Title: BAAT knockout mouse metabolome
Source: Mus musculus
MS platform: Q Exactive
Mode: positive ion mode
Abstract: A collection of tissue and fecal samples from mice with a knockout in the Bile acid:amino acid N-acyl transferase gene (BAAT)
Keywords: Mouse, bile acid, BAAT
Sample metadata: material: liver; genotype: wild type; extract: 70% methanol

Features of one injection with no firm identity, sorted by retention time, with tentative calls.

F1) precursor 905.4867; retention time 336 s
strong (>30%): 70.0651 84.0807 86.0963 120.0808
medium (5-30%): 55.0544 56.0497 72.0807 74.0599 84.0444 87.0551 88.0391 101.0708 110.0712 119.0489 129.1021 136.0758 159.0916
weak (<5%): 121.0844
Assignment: Fragments with one fitting formula: 159.0916 C10H11N2+, 136.0758 C8H10NO+, 110.0712 C5H8N3+, 101.0708 C4H9N2O+, 88.0391 C3H6NO2+, 87.0551 C3H7N2O+, 86.0963 C5H12N+, 84.0807 C5H10N+, 84.0444 C4H6NO+, 74.0599 C3H8NO+, 72.0807 C4H10N+, 70.0651 C4H8N+, 56.0497 C3H6N+, 55.0544 C4H7+.

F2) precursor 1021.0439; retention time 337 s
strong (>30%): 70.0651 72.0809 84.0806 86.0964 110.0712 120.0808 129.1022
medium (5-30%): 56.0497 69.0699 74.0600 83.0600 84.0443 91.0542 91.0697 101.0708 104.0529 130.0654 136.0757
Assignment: Fragments with one fitting formula: 136.0757 C8H10NO+, 130.0654 C9H8N+, 110.0712 C5H8N3+, 101.0708 C4H9N2O+, 91.0542 C7H7+, 86.0964 C5H12N+, 84.0806 C5H10N+, 84.0443 C4H6NO+, 83.0600 C4H7N2+, 74.0600 C3H8NO+, 72.0809 C4H10N+, 70.0651 C4H8N+, 69.0699 C5H9+, 56.0497 C3H6N+.

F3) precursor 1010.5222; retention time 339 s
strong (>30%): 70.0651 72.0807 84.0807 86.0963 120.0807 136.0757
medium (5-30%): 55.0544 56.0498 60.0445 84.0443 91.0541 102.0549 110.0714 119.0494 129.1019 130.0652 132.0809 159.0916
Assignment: Fragments with one fitting formula: 159.0916 C10H11N2+, 136.0757 C8H10NO+, 132.0809 C9H10N+, 130.0652 C9H8N+, 110.0714 C5H8N3+, 102.0549 C4H8NO2+, 91.0541 C7H7+, 86.0963 C5H12N+, 84.0807 C5H10N+, 84.0443 C4H6NO+, 72.0807 C4H10N+, 70.0651 C4H8N+, 60.0445 C2H6NO+, 56.0498 C3H6N+, 55.0544 C4H7+.

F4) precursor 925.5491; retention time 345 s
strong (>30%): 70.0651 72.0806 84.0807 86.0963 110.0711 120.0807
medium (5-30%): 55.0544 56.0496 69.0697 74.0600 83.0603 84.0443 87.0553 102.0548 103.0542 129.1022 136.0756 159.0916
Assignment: Fragments with one fitting formula: 159.0916 C10H11N2+, 136.0756 C8H10NO+, 110.0711 C5H8N3+, 103.0542 C8H7+, 102.0548 C4H8NO2+, 87.0553 C3H7N2O+, 86.0963 C5H12N+, 84.0807 C5H10N+, 84.0443 C4H6NO+, 83.0603 C4H7N2+, 74.0600 C3H8NO+, 72.0806 C4H10N+, 70.0651 C4H8N+, 69.0697 C5H9+, 56.0496 C3H6N+, 55.0544 C4H7+.

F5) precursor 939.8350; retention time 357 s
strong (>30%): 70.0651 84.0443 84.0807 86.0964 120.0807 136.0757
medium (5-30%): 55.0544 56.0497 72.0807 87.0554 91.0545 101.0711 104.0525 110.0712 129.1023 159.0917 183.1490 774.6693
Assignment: Fragments with one fitting formula: 159.0917 C10H11N2+, 136.0757 C8H10NO+, 110.0712 C5H8N3+, 101.0711 C4H9N2O+, 91.0545 C7H7+, 87.0554 C3H7N2O+, 86.0964 C5H12N+, 84.0807 C5H10N+, 84.0443 C4H6NO+, 72.0807 C4H10N+, 70.0651 C4H8N+, 56.0497 C3H6N+, 55.0544 C4H7+.

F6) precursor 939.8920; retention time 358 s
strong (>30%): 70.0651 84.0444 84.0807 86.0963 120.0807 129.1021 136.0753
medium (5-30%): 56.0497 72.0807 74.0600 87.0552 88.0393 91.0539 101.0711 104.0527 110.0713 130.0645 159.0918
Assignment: Fragments with one fitting formula: 159.0918 C10H11N2+, 136.0753 C8H10NO+, 130.0645 C9H8N+, 110.0713 C5H8N3+, 101.0711 C4H9N2O+, 91.0539 C7H7+, 88.0393 C3H6NO2+, 87.0552 C3H7N2O+, 86.0963 C5H12N+, 84.0807 C5H10N+, 84.0444 C4H6NO+, 74.0600 C3H8NO+, 72.0807 C4H10N+, 70.0651 C4H8N+, 56.0497 C3H6N+.

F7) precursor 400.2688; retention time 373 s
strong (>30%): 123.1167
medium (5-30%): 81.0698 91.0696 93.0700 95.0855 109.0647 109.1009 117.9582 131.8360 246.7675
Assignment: C21H38NO6+; most likely C21H34O6 as [M+NH4]+. No structure assigned.
Peak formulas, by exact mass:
81.0698 = C6H9+
93.0700 = C7H9+
95.0855 = C7H11+
109.0647 = C7H9O+
109.1009 = C8H13+
123.1167 = C9H15+

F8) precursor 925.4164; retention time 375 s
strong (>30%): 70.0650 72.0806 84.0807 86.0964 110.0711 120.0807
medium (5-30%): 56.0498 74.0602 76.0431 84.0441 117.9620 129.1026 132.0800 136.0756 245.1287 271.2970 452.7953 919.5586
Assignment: Fragments with one fitting formula: 136.0756 C8H10NO+, 110.0711 C5H8N3+, 86.0964 C5H12N+, 84.0807 C5H10N+, 84.0441 C4H6NO+, 74.0602 C3H8NO+, 72.0806 C4H10N+, 70.0650 C4H8N+, 56.0498 C3H6N+.

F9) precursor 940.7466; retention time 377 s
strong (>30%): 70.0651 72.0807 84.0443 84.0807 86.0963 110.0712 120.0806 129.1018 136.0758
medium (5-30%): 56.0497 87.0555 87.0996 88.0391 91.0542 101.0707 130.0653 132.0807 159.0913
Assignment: Fragments with one fitting formula: 159.0913 C10H11N2+, 136.0758 C8H10NO+, 132.0807 C9H10N+, 130.0653 C9H8N+, 110.0712 C5H8N3+, 101.0707 C4H9N2O+, 91.0542 C7H7+, 88.0391 C3H6NO2+, 87.0555 C3H7N2O+, 86.0963 C5H12N+, 84.0807 C5H10N+, 84.0443 C4H6NO+, 72.0807 C4H10N+, 70.0651 C4H8N+, 56.0497 C3H6N+.

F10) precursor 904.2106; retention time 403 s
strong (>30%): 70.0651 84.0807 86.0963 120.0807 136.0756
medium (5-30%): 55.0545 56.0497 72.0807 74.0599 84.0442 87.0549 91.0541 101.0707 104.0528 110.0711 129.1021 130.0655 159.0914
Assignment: Fragments with one fitting formula: 159.0914 C10H11N2+, 136.0756 C8H10NO+, 130.0655 C9H8N+, 110.0711 C5H8N3+, 101.0707 C4H9N2O+, 91.0541 C7H7+, 87.0549 C3H7N2O+, 86.0963 C5H12N+, 84.0807 C5H10N+, 84.0442 C4H6NO+, 74.0599 C3H8NO+, 72.0807 C4H10N+, 70.0651 C4H8N+, 56.0497 C3H6N+, 55.0545 C4H7+.

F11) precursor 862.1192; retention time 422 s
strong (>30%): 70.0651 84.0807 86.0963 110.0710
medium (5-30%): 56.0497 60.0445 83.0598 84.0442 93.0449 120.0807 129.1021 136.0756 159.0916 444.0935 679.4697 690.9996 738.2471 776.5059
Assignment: Fragments with one fitting formula: 159.0916 C10H11N2+, 136.0756 C8H10NO+, 110.0710 C5H8N3+, 93.0449 C5H5N2+, 86.0963 C5H12N+, 84.0807 C5H10N+, 84.0442 C4H6NO+, 83.0598 C4H7N2+, 70.0651 C4H8N+, 60.0445 C2H6NO+, 56.0497 C3H6N+.

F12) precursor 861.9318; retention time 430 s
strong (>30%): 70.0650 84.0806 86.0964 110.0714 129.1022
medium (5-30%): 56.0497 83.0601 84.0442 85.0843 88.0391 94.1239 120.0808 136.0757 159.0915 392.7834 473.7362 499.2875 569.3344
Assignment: Fragments with one fitting formula: 159.0915 C10H11N2+, 136.0757 C8H10NO+, 110.0714 C5H8N3+, 88.0391 C3H6NO2+, 86.0964 C5H12N+, 84.0806 C5H10N+, 84.0442 C4H6NO+, 83.0601 C4H7N2+, 70.0650 C4H8N+, 56.0497 C3H6N+.

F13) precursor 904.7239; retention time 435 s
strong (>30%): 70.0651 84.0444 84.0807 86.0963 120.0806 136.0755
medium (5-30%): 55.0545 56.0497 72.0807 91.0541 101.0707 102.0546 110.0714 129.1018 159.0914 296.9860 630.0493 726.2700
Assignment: Fragments with one fitting formula: 159.0914 C10H11N2+, 136.0755 C8H10NO+, 110.0714 C5H8N3+, 102.0546 C4H8NO2+, 101.0707 C4H9N2O+, 91.0541 C7H7+, 86.0963 C5H12N+, 84.0807 C5H10N+, 84.0444 C4H6NO+, 72.0807 C4H10N+, 70.0651 C4H8N+, 56.0497 C3H6N+, 55.0545 C4H7+.

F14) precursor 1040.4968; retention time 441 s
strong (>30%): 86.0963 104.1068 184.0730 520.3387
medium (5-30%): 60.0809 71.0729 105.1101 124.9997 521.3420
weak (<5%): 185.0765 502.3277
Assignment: Fragments with one fitting formula: 104.1068 C5H14NO+, 86.0963 C5H12N+, 60.0809 C3H10N+.

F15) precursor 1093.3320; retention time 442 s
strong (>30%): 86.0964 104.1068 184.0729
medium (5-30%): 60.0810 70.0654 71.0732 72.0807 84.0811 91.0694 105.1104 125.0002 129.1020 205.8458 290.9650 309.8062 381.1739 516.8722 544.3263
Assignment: Fragments with one fitting formula: 104.1068 C5H14NO+, 86.0964 C5H12N+, 84.0811 C5H10N+, 72.0807 C4H10N+, 70.0654 C4H8N+, 60.0810 C3H10N+.
